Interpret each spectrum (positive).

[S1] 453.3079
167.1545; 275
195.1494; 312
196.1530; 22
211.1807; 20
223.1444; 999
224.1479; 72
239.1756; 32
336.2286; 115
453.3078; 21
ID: Likely formula C23H40N4O5 ([M+H]+, ion C23H41N4O5+). Estimated probability 0.73. Retention time: 3.3 min.
Peak assignments: 167.1545: C10H19N2+ | 195.1494: C11H19N2O+ | 223.1444: C12H19N2O2+ | 336.2286: C18H30N3O3+ (C5H11NO2 lost) | 453.3078: C23H41N4O5+ precursor

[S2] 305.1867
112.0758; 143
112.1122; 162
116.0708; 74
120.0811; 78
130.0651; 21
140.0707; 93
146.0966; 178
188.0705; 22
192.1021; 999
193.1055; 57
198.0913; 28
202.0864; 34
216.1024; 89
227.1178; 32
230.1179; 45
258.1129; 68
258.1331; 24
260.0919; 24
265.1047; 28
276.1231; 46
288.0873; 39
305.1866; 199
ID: Likely formula C17H24N2O3 ([M+H]+, ion C17H25N2O3+). Likely class: Carboxylic acids and derivatives. Estimated probability 0.72. Retention time: 3.3 min.
Peak assignments: 112.0758: C6H10NO+ (C11H15NO2 lost) | 112.1122: C7H14N+ (C10H11NO3 lost) | 116.0708: C5H10NO2+ (C12H15NO lost) | 140.0707: C7H10NO2+ (C10H15NO lost) | 146.0966: C10H12N+ (C7H13NO3 lost) | 192.1021: C11H14NO2+ (C6H11NO lost) | 216.1024: C13H14NO2+ (C4H11NO lost) | 230.1179: C14H16NO2+ (C3H9NO lost) | 305.1866: C17H25N2O3+ precursor

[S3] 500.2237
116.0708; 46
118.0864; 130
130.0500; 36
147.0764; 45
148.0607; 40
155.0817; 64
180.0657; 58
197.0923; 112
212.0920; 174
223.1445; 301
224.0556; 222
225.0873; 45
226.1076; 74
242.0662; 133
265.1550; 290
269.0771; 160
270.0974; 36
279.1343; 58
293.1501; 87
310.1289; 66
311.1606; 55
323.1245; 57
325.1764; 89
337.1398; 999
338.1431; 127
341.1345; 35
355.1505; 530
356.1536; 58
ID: Candidate ion formulas, none certain: C22H34N3O10+ 0.55. Assuming C22H34N3O10+: peaks explained: 355.1505 C16H23N2O7+, 337.1398 C16H21N2O6+, 325.1764 C16H25N2O5+, 323.1245 C15H19N2O6+, 311.1606 C15H23N2O5+, 310.1289 C15H20NO6+, 293.1501 C15H21N2O4+, 279.1343 C14H19N2O4+, 269.0771 C11H13N2O6+, 265.1550 C14H21N2O3+, 242.0662 C10H12NO6+, 226.1076 C11H16NO4+, 225.0873 C10H13N2O4+, 224.0556 C10H10NO5+, 223.1445 C12H19N2O2+, 212.0920 C10H14NO4+, 197.0923 C9H13N2O3+, 180.0657 C9H10NO3+, 155.0817 C7H11N2O2+, 147.0764 C5H11N2O3+, 118.0864 C5H12NO2+, 116.0708 C5H10NO2+. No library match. Retention time: 3.4 min.

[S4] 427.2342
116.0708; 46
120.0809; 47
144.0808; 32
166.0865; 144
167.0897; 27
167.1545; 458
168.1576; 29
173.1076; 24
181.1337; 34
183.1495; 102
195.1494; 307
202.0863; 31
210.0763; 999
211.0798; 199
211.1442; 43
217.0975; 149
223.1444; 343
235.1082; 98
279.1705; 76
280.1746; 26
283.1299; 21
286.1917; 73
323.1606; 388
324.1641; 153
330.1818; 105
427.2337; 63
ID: Likely formula C23H30N4O4 ([M+H]+, ion C23H31N4O4+). A better scan would help confirm this. Estimated probability 0.84. Retention time: 3.4 min.
Peak assignments: 116.0708: C5H10NO2+ | 166.0865: C9H12NO2+ | 167.1545: C10H19N2+ | 183.1495: C10H19N2O+ | 195.1494: C11H19N2O+ | 210.0763: C10H12NO4+ | 211.1442: C11H19N2O2+ | 217.0975: C12H13N2O2+ | 223.1444: C12H19N2O2+ | 235.1082: C12H15N2O3+ (C11H16N2O lost) | 279.1705: C15H23N2O3+ (C8H8N2O lost) | 286.1917: C17H24N3O+ (C6H7NO3 lost) | 330.1818: C18H24N3O3+ (C5H7NO lost) | 427.2337: C23H31N4O4+ precursor

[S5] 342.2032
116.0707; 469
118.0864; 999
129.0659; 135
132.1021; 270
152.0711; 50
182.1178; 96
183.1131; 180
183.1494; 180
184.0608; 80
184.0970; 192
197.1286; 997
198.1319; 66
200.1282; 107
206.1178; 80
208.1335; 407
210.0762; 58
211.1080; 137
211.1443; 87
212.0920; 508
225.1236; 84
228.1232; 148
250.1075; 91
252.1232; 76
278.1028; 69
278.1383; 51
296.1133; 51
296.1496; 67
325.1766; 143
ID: Likely formula C16H27N3O5 ([M+H]+, ion C16H28N3O5+). Estimated probability 0.78. Retention time: 3.4 min.
Peak assignments: 116.0707: C5H10NO2+ | 118.0864: C5H12NO2+ | 129.0659: C5H9N2O2+ | 132.1021: C6H14NO2+ | 152.0711: C8H10NO2+ (C8H18N2O3 lost) | 182.1178: C10H16NO2+ (C6H12N2O3 lost) | 183.1131: C9H15N2O2+ (C7H13NO3 lost) | 183.1494: C10H19N2O+ (C6H9NO4 lost) | 184.0608: C8H10NO4+ (C8H18N2O lost) | 184.0970: C9H14NO3+ (C7H14N2O2 lost) | 197.1286: C10H17N2O2+ (C6H11NO3 lost) | 200.1282: C10H18NO3+ (C6H10N2O2 lost) | 206.1178: C12H16NO2+ (C4H12N2O3 lost) | 208.1335: C12H18NO2+ (C4H10N2O3 lost) | 210.0762: C10H12NO4+ (C6H16N2O lost) | 211.1080: C10H15N2O3+ (C6H13NO2 lost) | 211.1443: C11H19N2O2+ (C5H9NO3 lost) | 212.0920: C10H14NO4+ (C6H14N2O lost) | 225.1236: C11H17N2O3+ (C5H11NO2 lost) | 228.1232: C11H18NO4+ (C5H10N2O lost) | 250.1075: C13H16NO4+ (C3H12N2O lost) | 252.1232: C13H18NO4+ (C3H10N2O lost) | 278.1383: C15H20NO4+ (CH8N2O lost) | 296.1496: C15H22NO5+ (CH6N2 lost) | 325.1766: C16H25N2O5+ (NH3 lost)

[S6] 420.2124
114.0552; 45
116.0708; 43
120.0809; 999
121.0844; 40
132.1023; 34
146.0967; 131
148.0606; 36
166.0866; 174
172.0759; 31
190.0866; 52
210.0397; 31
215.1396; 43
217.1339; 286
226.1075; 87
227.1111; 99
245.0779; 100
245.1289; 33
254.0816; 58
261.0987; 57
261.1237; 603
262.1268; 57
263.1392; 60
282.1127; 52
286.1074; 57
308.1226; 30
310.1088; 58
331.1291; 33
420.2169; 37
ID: Likely formula C21H29N3O6 ([M+H]+, ion C21H30N3O6+). Estimated probability 0.82. Retention time: 3.4 min.
Peak assignments: 114.0552: C5H8NO2+ | 116.0708: C5H10NO2+ | 146.0967: C10H12N+ | 166.0866: C9H12NO2+ | 190.0866: C11H12NO2+ | 215.1396: C10H19N2O3+ | 217.1339: C13H17N2O+ | 226.1075: C11H16NO4+ (C10H14N2O2 lost) | 245.0779: C9H13N2O6+ (C12H17N lost) | 261.1237: C14H17N2O3+ (C7H13NO3 lost) | 263.1392: C14H19N2O3+ (C7H11NO3 lost) | 286.1074: C16H16NO4+ (C5H14N2O2 lost) | 310.1088: C18H16NO4+ (C3H14N2O2 lost) | 420.2169: C21H30N3O6+ precursor

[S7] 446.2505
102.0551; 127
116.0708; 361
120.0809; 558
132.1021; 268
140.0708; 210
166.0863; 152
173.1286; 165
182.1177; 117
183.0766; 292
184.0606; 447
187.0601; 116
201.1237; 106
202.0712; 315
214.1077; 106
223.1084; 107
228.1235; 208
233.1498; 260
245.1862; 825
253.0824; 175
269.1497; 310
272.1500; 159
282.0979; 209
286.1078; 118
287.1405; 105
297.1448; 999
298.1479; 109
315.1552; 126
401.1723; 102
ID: Best ion formula, uncertain: C20H36N3O8+. Estimated probability 0.62. Retention time: 3.4 min.
Peak assignments: 102.0551: C4H8NO2+ | 116.0708: C5H10NO2+ | 132.1021: C6H14NO2+ | 140.0708: C7H10NO2+ | 166.0863: C9H12NO2+ | 173.1286: C8H17N2O2+ | 182.1177: C10H16NO2+ | 183.0766: C8H11N2O3+ | 184.0606: C8H10NO4+ | 187.0601: C8H11O5+ | 201.1237: C9H17N2O3+ | 202.0712: C8H12NO5+ | 214.1077: C10H16NO4+ | 223.1084: C11H15N2O3+ | 228.1235: C11H18NO4+ | 233.1498: C10H21N2O4+ | 245.1862: C12H25N2O3+ | 269.1497: C13H21N2O4+ (C7H15NO4 lost) | 272.1500: C13H22NO5+ (C7H14N2O3 lost) | 297.1448: C14H21N2O5+ (C6H15NO3 lost) | 315.1552: C14H23N2O6+ (C6H13NO2 lost)

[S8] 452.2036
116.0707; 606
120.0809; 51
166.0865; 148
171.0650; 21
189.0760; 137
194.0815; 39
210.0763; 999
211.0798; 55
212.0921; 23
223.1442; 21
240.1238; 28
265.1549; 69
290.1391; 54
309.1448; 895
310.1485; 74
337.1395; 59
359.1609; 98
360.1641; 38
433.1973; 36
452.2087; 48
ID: Small ions: 116.0707 C5H10NO2+. Candidate ion formulas, none certain: C21H30N3O8+ 0.12. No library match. Retention time: 3.4 min.

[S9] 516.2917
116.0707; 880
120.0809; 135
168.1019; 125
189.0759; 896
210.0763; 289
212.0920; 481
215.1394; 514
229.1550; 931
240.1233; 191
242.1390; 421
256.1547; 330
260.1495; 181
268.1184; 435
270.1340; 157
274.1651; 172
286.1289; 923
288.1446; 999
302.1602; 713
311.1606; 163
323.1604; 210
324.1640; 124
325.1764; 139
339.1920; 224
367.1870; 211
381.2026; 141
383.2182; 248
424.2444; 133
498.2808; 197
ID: Likely formula C24H41N3O9 ([M+H]+, ion C24H42N3O9+). Estimated probability 0.84. Retention time: 3.4 min.
Peak assignments: 116.0707: C5H10NO2+ | 168.1019: C9H14NO2+ | 189.0759: C8H13O5+ | 210.0763: C10H12NO4+ | 212.0920: C10H14NO4+ | 215.1394: C10H19N2O3+ | 229.1550: C11H21N2O3+ | 240.1233: C12H18NO4+ | 242.1390: C12H20NO4+ | 256.1547: C13H22NO4+ | 260.1495: C12H22NO5+ | 268.1184: C13H18NO5+ | 270.1340: C13H20NO5+ | 274.1651: C13H24NO5+ | 286.1289: C13H20NO6+ | 288.1446: C13H22NO6+ | 302.1602: C14H24NO6+ | 311.1606: C15H23N2O5+ | 323.1604: C16H23N2O5+ (C8H19NO4 lost) | 325.1764: C16H25N2O5+ (C8H17NO4 lost) | 339.1920: C17H27N2O5+ (C7H15NO4 lost) | 367.1870: C18H27N2O6+ (C6H15NO3 lost) | 381.2026: C19H29N2O6+ (C5H13NO3 lost) | 383.2182: C19H31N2O6+ (C5H11NO3 lost) | 424.2444: C21H34N3O6+ (C3H8O3 lost) | 498.2808: C24H40N3O8+ (H2O lost)

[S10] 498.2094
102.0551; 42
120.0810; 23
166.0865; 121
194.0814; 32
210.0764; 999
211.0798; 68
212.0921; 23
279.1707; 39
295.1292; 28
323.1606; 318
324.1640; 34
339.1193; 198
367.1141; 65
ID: Candidate ion formulas, none certain: C22H32N3O10+ 0.09. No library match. Retention time: 3.4 min.

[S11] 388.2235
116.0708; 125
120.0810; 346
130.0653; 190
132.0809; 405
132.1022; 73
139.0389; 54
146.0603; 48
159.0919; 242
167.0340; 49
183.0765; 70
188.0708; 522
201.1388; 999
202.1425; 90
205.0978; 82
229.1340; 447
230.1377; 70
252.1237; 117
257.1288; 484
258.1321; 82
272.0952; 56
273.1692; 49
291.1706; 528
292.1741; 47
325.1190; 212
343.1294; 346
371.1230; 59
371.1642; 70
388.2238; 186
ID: Likely formula C21H29N3O4 ([M+H]+, ion C21H30N3O4+). Estimated probability 0.81. Retention time: 3.5 min.
Peak assignments: 116.0708: C5H10NO2+ | 130.0653: C9H8N+ | 132.0809: C9H10N+ | 132.1022: C6H14NO2+ | 139.0389: C7H7O3+ | 146.0603: C9H8NO+ | 159.0919: C10H11N2+ | 167.0340: C8H7O4+ | 183.0765: C8H11N2O3+ | 188.0708: C11H10NO2+ | 201.1388: C13H17N2+ (C8H13NO4 lost) | 205.0978: C11H13N2O2+ (C10H17NO2 lost) | 229.1340: C14H17N2O+ (C7H13NO3 lost) | 252.1237: C13H18NO4+ (C8H12N2 lost) | 257.1288: C15H17N2O2+ (C6H13NO2 lost) | 291.1706: C16H23N2O3+ (C5H7NO lost) | 388.2238: C21H30N3O4+ precursor

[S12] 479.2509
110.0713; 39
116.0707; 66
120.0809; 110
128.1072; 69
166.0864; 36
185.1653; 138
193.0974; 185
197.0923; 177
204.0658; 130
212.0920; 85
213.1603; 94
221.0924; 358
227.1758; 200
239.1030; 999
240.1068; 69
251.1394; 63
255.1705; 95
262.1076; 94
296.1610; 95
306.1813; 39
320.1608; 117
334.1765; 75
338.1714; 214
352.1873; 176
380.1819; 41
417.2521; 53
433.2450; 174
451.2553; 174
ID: Neutral losses: CO to 451.2553, CH2O2 to 433.2450. Small ions: 128.1072 C7H14NO+, 116.0707 C5H10NO2+. Candidate ion formulas, none certain: C23H35N4O7+ 0.33. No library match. Retention time: 3.5 min.

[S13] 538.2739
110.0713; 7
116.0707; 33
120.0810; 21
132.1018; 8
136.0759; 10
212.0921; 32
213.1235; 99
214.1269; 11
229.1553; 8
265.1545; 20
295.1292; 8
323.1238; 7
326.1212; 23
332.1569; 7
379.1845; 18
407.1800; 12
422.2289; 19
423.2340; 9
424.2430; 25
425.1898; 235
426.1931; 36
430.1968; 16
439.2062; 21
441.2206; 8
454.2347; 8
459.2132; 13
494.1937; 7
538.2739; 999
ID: Best ion formula, uncertain: C26H40N3O9+. A better scan would help confirm this. Retention time: 3.5 min.

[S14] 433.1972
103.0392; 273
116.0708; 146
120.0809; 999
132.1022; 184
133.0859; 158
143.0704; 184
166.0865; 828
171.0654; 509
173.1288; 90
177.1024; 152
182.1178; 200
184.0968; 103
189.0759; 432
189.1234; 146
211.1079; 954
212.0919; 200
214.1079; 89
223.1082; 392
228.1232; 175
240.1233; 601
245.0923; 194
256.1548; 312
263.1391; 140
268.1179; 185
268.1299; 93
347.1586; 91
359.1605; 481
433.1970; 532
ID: Best ion formula, uncertain: C22H29N2O7+. Estimated probability 0.84. Retention time: 3.5 min.
Peak assignments: 103.0392: C4H7O3+ | 116.0708: C5H10NO2+ | 132.1022: C6H14NO2+ | 133.0859: C6H13O3+ | 143.0704: C7H11O3+ | 166.0865: C9H12NO2+ | 171.0654: C8H11O4+ | 173.1288: C8H17N2O2+ | 177.1024: C10H13N2O+ | 182.1178: C10H16NO2+ | 184.0968: C9H14NO3+ | 189.0759: C8H13O5+ | 189.1234: C8H17N2O3+ | 211.1079: C10H15N2O3+ | 212.0919: C10H14NO4+ | 214.1079: C10H16NO4+ | 223.1082: C11H15N2O3+ | 228.1232: C11H18NO4+ | 240.1233: C12H18NO4+ (C10H11NO3 lost) | 245.0923: C13H13N2O3+ (C9H16O4 lost) | 256.1548: C13H22NO4+ (C9H7NO3 lost) | 263.1391: C14H19N2O3+ (C8H10O4 lost) | 268.1179: C13H18NO5+ (C9H11NO2 lost) | 359.1605: C19H23N2O5+ (C3H6O2 lost) | 433.1970: C22H29N2O7+ precursor

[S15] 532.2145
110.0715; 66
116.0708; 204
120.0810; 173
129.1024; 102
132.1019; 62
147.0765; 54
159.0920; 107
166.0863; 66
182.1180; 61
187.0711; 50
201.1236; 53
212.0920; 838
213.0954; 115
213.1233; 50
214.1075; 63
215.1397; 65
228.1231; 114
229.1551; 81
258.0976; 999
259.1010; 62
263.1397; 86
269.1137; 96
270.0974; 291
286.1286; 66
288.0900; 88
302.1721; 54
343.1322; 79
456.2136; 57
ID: Likely formula C11H15NO6 ([2M+NH4]+, ion C22H34N3O12+). This ion alone may not settle the call. Estimated probability 0.84. Retention time: 3.5 min.
Peak assignments: 110.0715: C5H8N3+ | 116.0708: C5H10NO2+ | 132.1019: C6H14NO2+ | 147.0765: C5H11N2O3+ | 159.0920: C10H11N2+ | 166.0863: C9H12NO2+ | 182.1180: C10H16NO2+ | 187.0711: C7H11N2O4+ | 201.1236: C9H17N2O3+ | 212.0920: C10H14NO4+ | 213.1233: C10H17N2O3+ | 214.1075: C10H16NO4+ | 215.1397: C10H19N2O3+ | 228.1231: C11H18NO4+ | 229.1551: C11H21N2O3+ | 258.0976: C11H16NO6+ | 263.1397: C14H19N2O3+ | 269.1137: C12H17N2O5+ | 270.0974: C12H16NO6+ | 286.1286: C13H20NO6+ | 302.1721: C13H24N3O5+

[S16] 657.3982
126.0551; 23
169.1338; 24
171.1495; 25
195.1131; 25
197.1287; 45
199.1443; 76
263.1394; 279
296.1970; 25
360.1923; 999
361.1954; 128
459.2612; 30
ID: Likely CC(C)C(N)C(=O)NC(C(=O)NC(C(=O)N1CCCC1C(=O)N1CCCC1C(=O)NC(Cc1ccccc1)C(=O)O)C(C)C)C(C)C or a close isomer (C34H52N6O7, [M+H]+). Estimated probability 0.72. Retention time: 3.5 min.
Ranked candidates for C34H52N6O7 [M+H]+: CC(C)C(N)C(=O)NC(C(=O)NC(C(=O)N1CCCC1C(=O)N1CCCC1C(=O)NC(Cc1ccccc1)C(=O)O)C(C)C)C(C)C (0.72) | something else (0.28)
Peak assignments: 197.1287: C10H17N2O2+ | 199.1443: C10H19N2O2+ | 263.1394: C14H19N2O3+ | 360.1923: C19H26N3O4+

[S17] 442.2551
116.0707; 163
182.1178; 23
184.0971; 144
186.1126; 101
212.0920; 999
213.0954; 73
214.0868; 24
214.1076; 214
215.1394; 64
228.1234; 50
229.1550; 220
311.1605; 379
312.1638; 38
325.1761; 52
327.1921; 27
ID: Likely formula C21H35N3O7 ([M+H]+, ion C21H36N3O7+). Estimated probability 0.89. Retention time: 3.5 min.
Peak assignments: 116.0707: C5H10NO2+ | 184.0971: C9H14NO3+ | 186.1126: C9H16NO3+ | 212.0920: C10H14NO4+ | 214.1076: C10H16NO4+ | 215.1394: C10H19N2O3+ | 228.1234: C11H18NO4+ | 229.1550: C11H21N2O3+ | 311.1605: C15H23N2O5+ (C6H13NO2 lost) | 325.1761: C16H25N2O5+ (C5H11NO2 lost)

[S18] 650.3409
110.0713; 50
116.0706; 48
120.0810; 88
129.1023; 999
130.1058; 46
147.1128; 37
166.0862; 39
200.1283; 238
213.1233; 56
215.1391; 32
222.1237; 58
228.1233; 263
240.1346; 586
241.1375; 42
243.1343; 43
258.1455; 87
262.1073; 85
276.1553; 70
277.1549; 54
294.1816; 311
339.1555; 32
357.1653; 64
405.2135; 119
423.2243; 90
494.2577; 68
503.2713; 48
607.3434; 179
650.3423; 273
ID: Small ions: 110.0713 C5H8N3+. No confident formula. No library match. Retention time: 3.5 min.

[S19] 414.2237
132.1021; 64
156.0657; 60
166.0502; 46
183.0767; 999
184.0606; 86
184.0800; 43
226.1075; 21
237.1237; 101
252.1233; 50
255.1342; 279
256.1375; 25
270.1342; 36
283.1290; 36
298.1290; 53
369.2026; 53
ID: Candidate ion formulas, none certain: C19H32N3O7+ 0.69. Top candidate: [M+H]+ of C19H31N3O7. Assuming C19H32N3O7+: peaks explained: 369.2026 C18H29N2O6+, 298.1290 C14H20NO6+, 255.1342 C12H19N2O4+, 252.1233 C13H18NO4+, 237.1237 C12H17N2O3+, 184.0606 C8H10NO4+, 183.0767 C8H11N2O3+, 166.0502 C8H8NO3+, 156.0657 C7H10NO3+, 132.1021 C6H14NO2+. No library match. Retention time: 3.6 min.

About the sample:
Organism: Streptomyces sp. BK674
MS platform: Q Exactive
This injection: material: culture supernatant; medium: R2A; extract: methanol-water (1:1); strain: Streptomyces sp. BK674; method: C18 reverse phase, positive mode, Q Exactive
Project: Populus trees 153 microbial isolates
Tags: Populus tree, Plant-microbiome
MassIVE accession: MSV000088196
